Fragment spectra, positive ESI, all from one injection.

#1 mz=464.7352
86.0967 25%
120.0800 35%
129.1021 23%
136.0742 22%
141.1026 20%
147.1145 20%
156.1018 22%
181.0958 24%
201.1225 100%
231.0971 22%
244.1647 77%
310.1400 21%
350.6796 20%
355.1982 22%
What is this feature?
Fragments with one fitting formula: 156.1018 C8H14NO2+, 129.1021 C6H13N2O+, 86.0967 C5H12N+. Possible markers: 86.0967 (leucine or isoleucine immonium). RT 2.6 min.

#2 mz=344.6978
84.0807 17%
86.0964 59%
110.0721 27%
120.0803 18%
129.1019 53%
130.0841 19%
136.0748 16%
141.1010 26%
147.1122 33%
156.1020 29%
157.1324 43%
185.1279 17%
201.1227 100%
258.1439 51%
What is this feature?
Fragments with one fitting formula: 129.1019 C6H13N2O+, 86.0964 C5H12N+, 84.0807 C5H10N+. Possible markers: 86.0964 (leucine or isoleucine immonium), 84.0807 (lysine or pipecolate immonium). RT 2.7 min.

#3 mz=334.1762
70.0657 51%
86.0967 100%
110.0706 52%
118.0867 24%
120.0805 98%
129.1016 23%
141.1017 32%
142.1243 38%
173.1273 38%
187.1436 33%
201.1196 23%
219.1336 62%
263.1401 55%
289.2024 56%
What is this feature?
Ion C17H24N3O4+, likely [M+H]+ of C17H23N3O4; structure open. A better scan would help confirm this. RT 2.6 min.
Peaks:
  70.0657: C4H8N+
  86.0967: C5H12N+
  110.0706: C5H8N3+
  118.0867: C5H12NO2+
  129.1016: C6H13N2O+
  141.1017: C7H13N2O+
  173.1273: C8H17N2O2+
  187.1436: C9H19N2O2+
  219.1336: C9H19N2O4+
  263.1401: C17H17N3+•
Structure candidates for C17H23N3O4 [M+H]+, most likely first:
  Ala-Pro-Phe, CC(N)C(=O)N1CCCC1C(=O)NC(Cc1ccccc1)C(=O)O (45%)
  CNCC(=O)N1CCCC1C(=O)NC(Cc1ccccc1)C(=O)O (in silico) (3%)
  none of these (52%)

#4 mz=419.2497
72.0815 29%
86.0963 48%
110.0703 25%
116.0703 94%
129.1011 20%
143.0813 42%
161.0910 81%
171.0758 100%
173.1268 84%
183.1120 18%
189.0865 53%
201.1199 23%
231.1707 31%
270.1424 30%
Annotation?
[M+H]+ of C18H34N4O7; a weak lead is CC(C)CC(NC(=O)C(NC(=O)C(NC(=O)C(N)CO)C(C)O)C(C)C)C(=O)O or something close to it. RT 2.6 min.
Peaks:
  72.0815: C4H10N+
  86.0963: C5H12N+
  110.0703: C5H8N3+
  116.0703: C5H10NO2+
  129.1011: C6H13N2O+
  143.0813: C6H11N2O2+
  161.0910: C6H13N2O3+
  171.0758: C7H11N2O3+
  183.1120: C9H15N2O2+
  189.0865: C7H13N2O4+
  231.1707: C11H23N2O3+
Structure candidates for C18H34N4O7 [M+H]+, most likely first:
  CC(C)CC(NC(=O)C(NC(=O)C(NC(=O)C(N)CO)C(C)O)C(C)C)C(=O)O (22%)
  CCC(C)C(NC(=O)C(NC(=O)C(NC(=O)C(N)CO)C(C)O)C(C)C)C(=O)O (in silico) (4%)
  none of these (74%)

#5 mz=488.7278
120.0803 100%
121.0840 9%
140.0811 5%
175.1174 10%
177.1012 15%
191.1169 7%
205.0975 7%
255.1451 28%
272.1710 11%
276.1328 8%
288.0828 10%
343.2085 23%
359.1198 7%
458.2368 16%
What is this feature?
Fragments with one fitting formula: 140.0811 C6H10N3O+. RT 2.5 min.

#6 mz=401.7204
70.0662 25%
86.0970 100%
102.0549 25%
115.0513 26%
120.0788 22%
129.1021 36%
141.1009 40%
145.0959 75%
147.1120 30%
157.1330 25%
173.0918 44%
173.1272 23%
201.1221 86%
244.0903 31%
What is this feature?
Fragments with one fitting formula: 173.0918 C7H13N2O3+, 157.1330 C8H17N2O+, 147.1120 C6H15N2O2+, 129.1021 C6H13N2O+, 102.0549 C4H8NO2+. RT 2.7 min.

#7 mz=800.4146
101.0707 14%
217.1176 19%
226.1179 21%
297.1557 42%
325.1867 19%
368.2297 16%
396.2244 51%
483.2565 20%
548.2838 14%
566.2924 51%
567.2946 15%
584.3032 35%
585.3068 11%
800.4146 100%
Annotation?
Ion formula probably C34H58N9O13+. RT 2.5 min.
Peaks:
  101.0707: C4H9N2O+
  217.1176: C9H17N2O4+
  226.1179: C10H16N3O3+
  800.4146: C34H58N9O13+ precursor

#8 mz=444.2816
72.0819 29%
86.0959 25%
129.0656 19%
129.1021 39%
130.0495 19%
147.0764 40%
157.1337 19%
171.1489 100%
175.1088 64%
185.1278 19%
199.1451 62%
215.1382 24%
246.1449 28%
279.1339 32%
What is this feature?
Ion C20H38N5O6+, likely [M+H]+ of C20H37N5O6; structure open. RT 2.5 min.
Peaks:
  86.0959: C5H12N+
  129.0656: C5H9N2O2+
  129.1021: C6H13N2O+
  130.0495: C5H8NO3+
  147.0764: C5H11N2O3+
  157.1337: C8H17N2O+
  171.1489: C9H19N2O+
  185.1278: C9H17N2O2+
  215.1382: C10H19N2O3+
  246.1449: C10H20N3O4+
Structure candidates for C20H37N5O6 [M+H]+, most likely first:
  CC(NC(=O)C(NC(=O)C(N)C(C)C)C(C)C)C(=O)NCC(=O)NC(C(=O)O)C(C)C (in silico) (19%)
  none of these (81%)

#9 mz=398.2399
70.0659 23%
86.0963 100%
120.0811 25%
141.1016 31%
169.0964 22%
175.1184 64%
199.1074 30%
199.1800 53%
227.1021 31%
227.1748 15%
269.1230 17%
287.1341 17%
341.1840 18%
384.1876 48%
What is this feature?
Tentative formulas, best first: C18H32N5O5+ (82% of fragment height). Fragments with one fitting formula: 141.1016 C7H13N2O+, 86.0963 C5H12N+. Possible markers: 86.0963 (leucine or isoleucine immonium). RT 2.7 min.

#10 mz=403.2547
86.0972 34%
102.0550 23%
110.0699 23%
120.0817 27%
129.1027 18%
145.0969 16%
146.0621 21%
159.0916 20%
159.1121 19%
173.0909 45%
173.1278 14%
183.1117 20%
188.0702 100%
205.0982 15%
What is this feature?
Ion C18H35N4O6+, likely [M+H]+ of C18H34N4O6; structure open. A better scan would help confirm this. RT 2.6 min.
Peaks:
  102.0550: C4H8NO2+
  129.1027: C6H13N2O+
  145.0969: C6H13N2O2+
  159.0916: C10H11N2+
  159.1121: C7H15N2O2+
  173.0909: C7H13N2O3+
  173.1278: C8H17N2O2+
  183.1117: C9H15N2O2+
  188.0702: C11H10NO2+

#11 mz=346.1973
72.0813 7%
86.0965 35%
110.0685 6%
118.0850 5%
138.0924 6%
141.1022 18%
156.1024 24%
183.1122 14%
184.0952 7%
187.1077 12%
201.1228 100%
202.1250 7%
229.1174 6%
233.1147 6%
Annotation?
Ion C15H28N3O6+, likely [M+H]+ of C15H27N3O6; structure open. RT 2.6 min.
Peaks:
  72.0813: C4H10N+
  86.0965: C5H12N+
  118.0850: C5H12NO2+
  141.1022: C7H13N2O+
  156.1024: C8H14NO2+
  183.1122: C9H15N2O2+
  187.1077: C8H15N2O3+
  201.1228: C9H17N2O3+
  229.1174: C10H17N2O4+
Structure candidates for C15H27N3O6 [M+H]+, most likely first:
  Asp-Ile-Val, CCC(C)C(NC(=O)C(N)CC(=O)O)C(=O)NC(C(=O)O)C(C)C (15%)
  Asp-Leu-Val, CC(C)CC(NC(=O)C(N)CC(=O)O)C(=O)NC(C(=O)O)C(C)C (12%)
  none of these (73%)

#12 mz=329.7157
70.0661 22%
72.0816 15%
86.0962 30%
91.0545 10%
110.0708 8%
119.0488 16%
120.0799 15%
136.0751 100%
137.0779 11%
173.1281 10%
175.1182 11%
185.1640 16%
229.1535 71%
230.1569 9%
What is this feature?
Fragments with one fitting formula: 110.0708 C5H8N3+, 91.0545 C7H7+, 86.0962 C5H12N+. Possible markers: 86.0962 (leucine or isoleucine immonium). RT 2.7 min.

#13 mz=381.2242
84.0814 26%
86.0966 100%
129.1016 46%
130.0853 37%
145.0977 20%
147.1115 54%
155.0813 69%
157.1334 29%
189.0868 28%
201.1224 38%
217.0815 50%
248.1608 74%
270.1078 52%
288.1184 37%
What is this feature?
Fragments with one fitting formula: 157.1334 C8H17N2O+, 155.0813 C7H11N2O2+, 129.1016 C6H13N2O+, 86.0966 C5H12N+. Possible markers: 86.0966 (leucine or isoleucine immonium). RT 2.5 min.

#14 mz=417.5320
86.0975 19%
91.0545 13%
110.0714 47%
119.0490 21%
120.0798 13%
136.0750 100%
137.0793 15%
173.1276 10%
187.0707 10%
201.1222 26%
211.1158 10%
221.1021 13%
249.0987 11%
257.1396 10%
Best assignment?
Fragments with one fitting formula: 136.0750 C8H10NO+, 91.0545 C7H7+. Possible markers: 136.0750 (tyrosine immonium). RT 2.7 min.

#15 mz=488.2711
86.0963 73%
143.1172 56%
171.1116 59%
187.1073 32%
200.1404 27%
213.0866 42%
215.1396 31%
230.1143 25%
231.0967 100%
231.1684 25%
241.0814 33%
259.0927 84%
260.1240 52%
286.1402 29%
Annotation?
Ion C21H38N5O8+, likely [M+H]+ of C21H37N5O8; structure open. RT 2.7 min.
Peaks:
  86.0963: C5H12N+
  143.1172: C7H15N2O+
  171.1116: C8H15N2O2+
  187.1073: C8H15N2O3+
  213.0866: C9H13N2O4+
  231.0967: C9H15N2O5+
  241.0814: C10H13N2O5+
  259.0927: C10H15N2O6+
  260.1240: C10H18N3O5+
  286.1402: C14H22O6+•

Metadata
Organism: Mus musculus
Mass spectrometer: impact
Method: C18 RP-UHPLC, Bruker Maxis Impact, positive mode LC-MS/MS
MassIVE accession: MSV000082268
